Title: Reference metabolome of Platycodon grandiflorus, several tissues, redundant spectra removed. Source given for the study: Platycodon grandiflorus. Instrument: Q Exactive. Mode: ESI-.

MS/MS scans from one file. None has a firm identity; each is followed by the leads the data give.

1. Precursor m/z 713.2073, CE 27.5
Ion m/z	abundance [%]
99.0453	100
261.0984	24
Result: Tentative formulas, best first: C35H37O16- 0.38. Small ions: 99.0453 C5H7O2-.

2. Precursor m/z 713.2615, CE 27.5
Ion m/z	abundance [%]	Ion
59.0139	2	C2H3O2-
61.9884	6
136.0168	21	C7H4O3-•
137.0248	5	C7H5O3-
151.0403	14	C8H7O3-
175.0403	2	C10H7O3-
493.1516	3	C27H25O9-
653.2375	2
683.2431	3
713.2612	100	precursor
Result: Best ion formula, uncertain: C40H41O12-.

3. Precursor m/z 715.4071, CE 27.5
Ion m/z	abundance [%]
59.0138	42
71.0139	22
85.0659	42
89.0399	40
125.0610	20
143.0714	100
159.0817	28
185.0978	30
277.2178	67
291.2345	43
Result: Tentative formulas, best first: C40H59O11- 0.85. The first would be C40H60O11 as [M-H]-. Assuming C40H59O11-: assigned ions: 291.2345 C19H31O2-, 277.2178 C18H29O2-, 185.0978 C13H13O-, 159.0817 C11H11O-, 143.0714 C7H11O3-, 125.0610 C7H9O2-, 89.0399 C7H5-, 85.0659 C5H9O-, 71.0139 C3H3O2-, 59.0138 C2H3O2-.
